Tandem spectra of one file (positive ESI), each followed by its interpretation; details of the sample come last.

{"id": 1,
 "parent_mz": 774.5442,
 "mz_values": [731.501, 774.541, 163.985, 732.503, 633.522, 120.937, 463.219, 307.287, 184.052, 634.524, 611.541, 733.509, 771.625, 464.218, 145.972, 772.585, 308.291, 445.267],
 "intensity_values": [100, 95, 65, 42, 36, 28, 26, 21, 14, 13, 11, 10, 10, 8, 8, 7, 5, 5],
 "label": ["C41H73NaO7P+ loss of C2H5N", "precursor", "", "", "", "", "", "", "", "", "C41H71O3+ loss of C2H7NNaO4P", "", "", "C22H36NNaO6P+", "", "", "", ""]}
Tentatively the lipid PE O-38:5 (C43H78NO7P, [M+Na]+). This ion alone may not settle the call. Confidence 0.53. Retention time: 12.1 min.

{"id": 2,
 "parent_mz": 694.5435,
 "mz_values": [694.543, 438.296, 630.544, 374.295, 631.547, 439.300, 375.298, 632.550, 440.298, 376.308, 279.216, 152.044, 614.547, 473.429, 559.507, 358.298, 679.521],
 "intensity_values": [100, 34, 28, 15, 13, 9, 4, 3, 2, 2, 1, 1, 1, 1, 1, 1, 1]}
Reads as inorganic or metal-containing ion. This scan alone may not settle the call. Confidence 0.78. Retention time: 10.7 min.

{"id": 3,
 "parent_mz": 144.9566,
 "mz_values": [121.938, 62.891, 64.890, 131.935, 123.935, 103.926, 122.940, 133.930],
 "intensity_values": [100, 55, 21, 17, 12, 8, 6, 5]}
Reads as inorganic or metal-containing ion. Confidence 0.80. Retention time: 11.9 min.

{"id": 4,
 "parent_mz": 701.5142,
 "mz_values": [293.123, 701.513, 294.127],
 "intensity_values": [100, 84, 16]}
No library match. Tentative formulas, best first: C38H73N2O7S+, score 0.12. Retention time: 12.1 min.

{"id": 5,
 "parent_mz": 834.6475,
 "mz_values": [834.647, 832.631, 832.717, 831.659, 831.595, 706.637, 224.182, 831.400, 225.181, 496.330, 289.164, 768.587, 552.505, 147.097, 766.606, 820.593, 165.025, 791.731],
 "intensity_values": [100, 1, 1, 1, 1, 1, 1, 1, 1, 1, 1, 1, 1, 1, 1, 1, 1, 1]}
Best ion formula, uncertain: C47H89NNaO9+. This ion alone may not settle the call. Retention time: 11.2 min.

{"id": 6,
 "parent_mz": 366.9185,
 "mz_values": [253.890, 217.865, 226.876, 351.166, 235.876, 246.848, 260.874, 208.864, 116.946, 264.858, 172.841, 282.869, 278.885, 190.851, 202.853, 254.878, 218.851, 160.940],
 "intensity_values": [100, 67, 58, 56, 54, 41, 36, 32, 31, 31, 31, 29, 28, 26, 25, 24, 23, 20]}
Reads as inorganic or metal-containing ion. Confidence 0.80. Retention time: 12.5 min.

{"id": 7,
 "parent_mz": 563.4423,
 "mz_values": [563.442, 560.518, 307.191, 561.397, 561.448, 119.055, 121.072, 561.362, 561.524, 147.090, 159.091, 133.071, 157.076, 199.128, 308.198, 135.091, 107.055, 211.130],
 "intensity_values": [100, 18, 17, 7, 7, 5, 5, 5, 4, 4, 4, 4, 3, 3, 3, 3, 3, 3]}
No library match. No confident formula. Fragments with one fitting formula: 159.091 C10H11N2+, 157.076 C10H9N2+. Retention time: 11.1 min.

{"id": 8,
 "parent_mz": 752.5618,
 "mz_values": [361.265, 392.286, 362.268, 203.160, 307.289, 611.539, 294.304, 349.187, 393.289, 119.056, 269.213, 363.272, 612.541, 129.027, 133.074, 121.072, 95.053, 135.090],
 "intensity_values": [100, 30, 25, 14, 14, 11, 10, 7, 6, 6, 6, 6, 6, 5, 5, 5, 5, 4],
 "label": ["", "", "", "", "", "C41H71O3+ loss of C2H8NO4P", "", "", "", "", "", "", "", "", "", "", "", ""]}
Best ion formula, uncertain: C43H79NO7P+. This scan alone may not settle the call. Confidence 0.72. Retention time: 12.1 min.

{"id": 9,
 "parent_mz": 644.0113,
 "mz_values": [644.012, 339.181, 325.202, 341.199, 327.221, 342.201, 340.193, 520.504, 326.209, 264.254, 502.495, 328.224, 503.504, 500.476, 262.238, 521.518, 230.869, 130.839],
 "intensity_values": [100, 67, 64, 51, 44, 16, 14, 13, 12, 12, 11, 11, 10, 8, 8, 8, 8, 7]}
Reads as inorganic or metal-containing ion. This scan alone may not settle the call. Confidence 0.78. Retention time: 12.4 min.

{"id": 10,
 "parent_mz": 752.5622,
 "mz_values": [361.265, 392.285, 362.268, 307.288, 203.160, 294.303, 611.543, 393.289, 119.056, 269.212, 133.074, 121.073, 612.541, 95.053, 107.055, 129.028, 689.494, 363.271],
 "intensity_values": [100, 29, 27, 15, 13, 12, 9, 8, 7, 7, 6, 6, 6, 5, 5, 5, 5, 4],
 "label": ["", "", "", "", "", "", "", "", "", "C16H29O3+", "", "", "", "", "", "", "", ""]}
Tentatively the lipid PE O-38:5 (C43H78NO7P, [M+H]+). This scan alone may not settle the call. Confidence 0.62. Retention time: 12.2 min.

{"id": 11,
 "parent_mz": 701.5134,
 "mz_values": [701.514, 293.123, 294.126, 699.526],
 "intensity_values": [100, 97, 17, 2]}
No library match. Tentative formulas, best first: C39H74O8P+, score 0.58; C38H73N2O7S+, score 0.08. Top candidate: [M+H]+ of C39H73O8P. Retention time: 12.0 min.

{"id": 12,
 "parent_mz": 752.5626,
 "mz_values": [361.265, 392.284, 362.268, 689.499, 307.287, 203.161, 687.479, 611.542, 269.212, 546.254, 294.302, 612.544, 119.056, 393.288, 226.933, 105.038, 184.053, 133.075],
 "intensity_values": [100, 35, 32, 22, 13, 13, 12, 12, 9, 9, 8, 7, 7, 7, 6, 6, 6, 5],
 "label": ["", "", "", "", "", "", "", "C41H71O3+ loss of C2H8NO4P", "C16H29O3+", "", "", "", "", "", "", "", "", ""]}
Best ion formula, uncertain: C43H79NO7P+. Class: Glycerophospholipids. This scan alone may not settle the call. Confidence 0.77. Retention time: 12.2 min.

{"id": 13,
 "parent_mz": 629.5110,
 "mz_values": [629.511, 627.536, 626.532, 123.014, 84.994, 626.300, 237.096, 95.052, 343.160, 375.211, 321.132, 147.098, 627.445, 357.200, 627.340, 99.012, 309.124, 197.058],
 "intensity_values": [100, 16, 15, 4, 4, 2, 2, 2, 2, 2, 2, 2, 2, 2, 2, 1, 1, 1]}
Reads as inorganic or metal-containing ion. This scan alone may not settle the call. Confidence 0.78. Retention time: 11.8 min.

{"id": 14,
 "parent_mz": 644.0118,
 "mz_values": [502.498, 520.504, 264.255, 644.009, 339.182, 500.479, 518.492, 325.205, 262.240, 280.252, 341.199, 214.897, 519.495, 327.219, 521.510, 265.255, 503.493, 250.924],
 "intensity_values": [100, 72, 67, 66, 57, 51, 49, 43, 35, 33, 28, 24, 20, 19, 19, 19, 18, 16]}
Reads as inorganic or metal-containing ion. This scan alone may not settle the call. Confidence 0.78. Retention time: 12.4 min.

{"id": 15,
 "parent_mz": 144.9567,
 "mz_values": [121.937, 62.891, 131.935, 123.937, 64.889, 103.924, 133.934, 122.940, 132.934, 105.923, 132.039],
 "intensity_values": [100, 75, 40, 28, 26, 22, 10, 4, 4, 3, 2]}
Reads as inorganic or metal-containing ion. Confidence 0.80. Retention time: 12.2 min.

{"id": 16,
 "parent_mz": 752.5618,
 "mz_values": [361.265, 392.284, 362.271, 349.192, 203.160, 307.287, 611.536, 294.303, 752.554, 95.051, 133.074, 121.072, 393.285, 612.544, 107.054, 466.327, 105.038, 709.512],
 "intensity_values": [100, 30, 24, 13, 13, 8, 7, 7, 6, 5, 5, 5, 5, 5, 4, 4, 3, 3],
 "label": ["", "", "", "C20H30O3P+", "", "", "", "", "precursor", "", "", "", "", "", "", "", "", ""]}
Best ion formula, uncertain: C43H79NO7P+. This scan alone may not settle the call. Confidence 0.71. Retention time: 12.1 min.

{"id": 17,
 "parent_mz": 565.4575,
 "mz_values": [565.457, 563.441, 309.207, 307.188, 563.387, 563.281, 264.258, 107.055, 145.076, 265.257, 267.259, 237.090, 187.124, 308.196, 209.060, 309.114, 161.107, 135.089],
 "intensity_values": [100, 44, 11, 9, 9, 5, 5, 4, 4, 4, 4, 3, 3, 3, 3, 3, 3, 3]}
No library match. No confident formula. Fragments with one fitting formula: 161.107 C10H13N2+, 145.076 C9H9N2+. Retention time: 11.3 min.

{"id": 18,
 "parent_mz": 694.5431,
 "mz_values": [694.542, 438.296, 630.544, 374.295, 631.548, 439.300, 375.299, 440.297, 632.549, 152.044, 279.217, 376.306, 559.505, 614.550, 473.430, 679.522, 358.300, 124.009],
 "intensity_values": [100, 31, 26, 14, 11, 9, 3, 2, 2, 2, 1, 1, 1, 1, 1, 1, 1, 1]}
Reads as inorganic or metal-containing ion. This scan alone may not settle the call. Confidence 0.75. Retention time: 10.7 min.

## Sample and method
Sample origin: Sarcophyton glaucum
MS platform: maXis
Preparation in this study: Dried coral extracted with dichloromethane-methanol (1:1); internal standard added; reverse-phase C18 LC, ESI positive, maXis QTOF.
Method: C18 reverse phase, ESI positive, maXis
Latitude and longitude as deposited: 7.27 N, 134.53 E
Extract: dichloromethane-methanol (1:1)
Genotype: clade F
Material: soft coral tissue, dried
Title: Sarcophyton coral samples from Palau
Tags: coral
